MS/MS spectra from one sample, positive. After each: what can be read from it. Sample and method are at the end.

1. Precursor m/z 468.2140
[468.2132, 1000] (precursor)
[160.0760, 972] (C10H10NO+)
[180.1023, 519] (C10H14NO2+)
[408.1930, 504] (C23H26N3O4+ (C2H4O2 lost))
[287.1392, 367] (C16H19N2O3+)
[299.1400, 336] (C17H19N2O3+)
[343.1289, 230] (C18H19N2O5+)
[303.1706, 191] (C17H23N2O3+)
[98.9846, 173]
[109.1018, 161] (C8H13+)
[81.0702, 160] (C6H9+)
[140.0690, 151]
[271.1086, 141] (C15H15N2O3+)
[281.2276, 137]
[227.1184, 136] (C14H15N2O+)
[95.0859, 129] (C7H11+)
[415.3213, 125]
[199.1492, 109] (C15H19+)
[93.0701, 100] (C7H9+)
[409.1974, 96]
[159.1173, 95] (C12H15+)
[300.1436, 94]
[107.0858, 92] (C8H11+)
[133.1019, 89] (C10H13+)
[171.1172, 86] (C13H15+)
[399.2899, 85]
[161.0795, 84]
[390.1823, 83] (C23H24N3O3+ (C2H6O3 lost))
[85.0651, 74] (C5H9O+)
[417.3020, 72]
[105.0704, 71] (C8H9+)
[397.3112, 70]
[288.1461, 68] (C13H22NO6+)
[331.1302, 63] (C17H19N2O5+)
[119.0861, 59] (C9H11+)
[450.2029, 59] (C25H28N3O5+ (H2O lost))
Annotation: Ion C25H30N3O6+, likely [M+H]+ of C25H29N3O6; structure open. Likely class: Tetrapyrroles and derivatives. (p = 0.85). Observed at 3.9 min.

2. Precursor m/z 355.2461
[355.2461, 1000] (precursor)
[320.2223, 136]
[81.0701, 92] (C6H9+)
[95.0858, 85] (C7H11+)
[90.9768, 73]
[336.2531, 72]
[107.0857, 72] (C8H11+)
[109.1015, 71] (C8H13+)
[119.0860, 67] (C9H11+)
[135.1173, 65] (C10H15+)
[121.1015, 65] (C9H13+)
[145.1017, 65] (C11H13+)
[159.1171, 60] (C12H15+)
[133.1016, 60] (C10H13+)
[220.9349, 59]
[205.1230, 59]
[151.1120, 58] (C10H15O+)
[161.1330, 57] (C12H17+)
[149.1330, 55] (C11H17+)
[83.0858, 52] (C6H11+)
[108.9740, 45]
[105.0701, 43] (C8H9+)
[117.0701, 41] (C9H9+)
[286.7950, 41]
[66.9529, 40]
[132.8430, 39]
[79.0545, 39] (C6H7+)
[147.1168, 38] (C11H15+)
[108.9818, 36]
[206.9740, 36]
[62.0606, 35]
Annotation: Ion C18H36NaO5+, likely [M+Na]+ of C18H36O5; structure open. Likely class: Fatty Acyls. Another ion of the same compound would help confirm this. (p = 0.92). Observed at 4.0 min.

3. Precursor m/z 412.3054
[341.2481, 1000] (C23H33O2+ (H9NO3 lost))
[342.2514, 330]
[359.2588, 327] (C23H35O3+ (2 H2O + NH3 lost))
[228.1055, 288]
[323.2376, 99] (C23H31O+ (H11NO4 lost))
[360.2621, 92]
[281.2272, 69] (C21H29+)
[161.1329, 66] (C12H17+)
[213.1644, 65] (C16H21+)
[159.1171, 64] (C12H15+)
[107.0859, 64] (C8H11+)
[300.1266, 63]
[81.0702, 60] (C6H9+)
[95.0857, 60] (C7H11+)
[145.1014, 58] (C11H13+)
[213.1281, 56] (C15H17O+)
[199.1494, 56] (C15H19+)
[147.1173, 55] (C11H15+)
[121.1016, 50] (C9H13+)
[171.1175, 50] (C13H15+)
[182.1005, 48]
[305.2259, 46]
[231.1385, 44]
[119.0859, 44] (C9H11+)
[93.0701, 44] (C7H9+)
[67.0547, 44] (C5H7+)
[341.2691, 43] (C20H37O4+ (C3H5NO lost))
[324.2415, 42]
[352.2542, 39]
[279.2114, 39]
[131.0860, 34]
[133.1018, 30]
[359.1859, 30]
[343.2542, 30]
[299.2004, 29]
[155.0709, 27]
Annotation: [M+NH4]+ of C23H38O5; best candidate, uncertain: Norcholic acid, CC(CC(=O)O)C1CCC2C3C(O)CC4CC(O)CCC4(C)C3CC(O)C12C. Likely class: Steroids and steroid derivatives. (p = 0.52). Observed at 4.0 min.
Possible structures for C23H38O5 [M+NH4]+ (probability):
  Norcholic acid, CC(CC(=O)O)C1CCC2C3C(O)CC4CC(O)CCC4(C)C3CC(O)C12C (0.52)
  CC(CCC(=O)O)C1CCC2C1C(O)CC1C2C(O)CC2CC(O)CCC21C (0.08)
  CC(CCC(=O)O)C1CCC2C3C(O)CC4CC(O)CCC4C3CC(O)C12C (0.05)
  Noravicholic acid, CC(CC(=O)O)C1C(O)CC2C3C(O)CC4CC(O)CCC4(C)C3CCC21C (0.04)
  CC(CCC(=O)O)C1C(O)CC2C1CCC1C2C(O)CC2CC(O)CCC21C (0.04)
  other (0.27)

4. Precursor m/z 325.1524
[325.1522, 1000] (precursor)
[303.0888, 29]
[109.1016, 27] (C8H13+)
[81.0701, 25] (C6H9+)
[289.1805, 24]
[91.8884, 20]
[95.0856, 18] (C7H11+)
[273.1843, 18]
[121.1016, 17] (C9H13+)
[202.0846, 17] (C10H13NNaO2+)
[157.1010, 15] (C12H13+)
[151.0758, 15] (C9H11O2+)
[93.0701, 14] (C7H9+)
[121.0650, 13] (C8H9O+)
[124.0849, 13]
[133.1015, 13] (C10H13+)
[124.0900, 12]
[85.0000, 11]
[66.9109, 10]
Annotation: Ion C17H22N2NaO3+, likely [M+Na]+ of C17H22N2O3; structure open. Another ion of the same compound would help confirm this. (p = 0.88). Observed at 4.0 min.

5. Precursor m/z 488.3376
[428.3160, 1000] (C27H42NO3+ (C2H4O2 lost))
[271.2062, 605] (C19H27O+)
[488.3362, 462] (precursor)
[161.1328, 341] (C12H17+)
[429.3205, 335]
[381.2795, 298] (C26H37O2+)
[70.0656, 297] (C4H8N+)
[410.3063, 266] (C27H40NO2+ (C2H6O3 lost))
[180.1024, 251] (C10H14NO2+)
[121.0652, 250] (C8H9O+)
[161.0964, 162] (C11H13O+)
[272.2095, 155]
[91.8883, 153]
[165.0912, 144] (C10H13O2+)
[109.1016, 143] (C8H13+)
[123.1173, 132] (C9H15+)
[196.0435, 129]
[253.1953, 129] (C19H25+)
[255.2109, 128] (C19H27+)
[430.3311, 125] (C27H44NO3+ (C2H2O2 lost))
[81.0701, 120] (C6H9+)
[107.0856, 115] (C8H11+)
[95.0859, 115] (C7H11+)
[147.1173, 115] (C11H15+)
[93.0701, 115] (C7H9+)
[159.1169, 114] (C12H15+)
[105.0700, 96] (C8H9+)
[411.3097, 90]
[173.1330, 88] (C13H17+)
[138.0924, 85] (C8H12NO+)
[135.0810, 83] (C9H11O+)
[199.1492, 82] (C15H19+)
[482.5233, 81]
[269.1920, 79]
[100.0758, 78] (C5H10NO+)
[81.0338, 78] (C5H5O+)
Annotation: Best ion formula, uncertain: C29H46NO5+. (p = 0.86). Observed at 4.0 min.

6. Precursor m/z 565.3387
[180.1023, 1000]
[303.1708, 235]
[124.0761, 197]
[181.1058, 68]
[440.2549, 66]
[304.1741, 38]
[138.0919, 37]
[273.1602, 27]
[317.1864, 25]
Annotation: Low-mass fragments fit 124.0761 C7H10NO+. Ranked ion formulas (unconfirmed): C32H45N4O5+ (score 0.11, explains 93%). Observed at 4.0 min.

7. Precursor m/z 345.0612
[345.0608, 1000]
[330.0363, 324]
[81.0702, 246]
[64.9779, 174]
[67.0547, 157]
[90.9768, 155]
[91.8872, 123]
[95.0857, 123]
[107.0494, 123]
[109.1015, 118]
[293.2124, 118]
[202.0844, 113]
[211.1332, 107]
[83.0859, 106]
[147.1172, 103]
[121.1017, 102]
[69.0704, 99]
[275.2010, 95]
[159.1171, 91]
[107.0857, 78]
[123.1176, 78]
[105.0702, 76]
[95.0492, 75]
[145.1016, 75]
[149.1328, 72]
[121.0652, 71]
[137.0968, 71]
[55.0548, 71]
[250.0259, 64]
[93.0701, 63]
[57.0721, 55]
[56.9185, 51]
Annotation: The ion is C17H13O8+. A better scan would help confirm this. Observed at 4.1 min.

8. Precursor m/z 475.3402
[475.3396, 1000] (precursor)
[165.0916, 157] (C10H13O2+)
[81.0702, 144] (C6H9+)
[95.0856, 125] (C7H11+)
[149.0968, 112] (C10H13O+)
[107.0858, 102] (C8H11+)
[471.1370, 91]
[105.0701, 82] (C8H9+)
[362.9671, 76]
[157.8277, 75]
[121.1017, 74] (C9H13+)
[189.1279, 73] (C13H17O+)
[109.1016, 72] (C8H13+)
[219.1378, 70] (C14H19O2+)
[244.3081, 69]
[159.1170, 68] (C12H15+)
[350.4346, 68]
[428.3650, 66]
[448.7875, 65]
[167.9631, 65]
[164.8943, 64]
[410.9171, 63]
[89.0386, 61] (C7H5+)
[52.9463, 60]
[302.8105, 59]
[73.0144, 56]
Annotation: Best ion formula, uncertain: C27H48NaO5+. A better scan would help confirm this. (p = 0.72). Observed at 4.3 min.

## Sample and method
Source: Homo sapiens
Acquired on: Q Exactive
Run details: method: Q Exactive, C18 reverse phase, positive mode; extract: methanol-water (1:1); material form: aqueous; material: feces; treatment: omnivore diet
Dataset: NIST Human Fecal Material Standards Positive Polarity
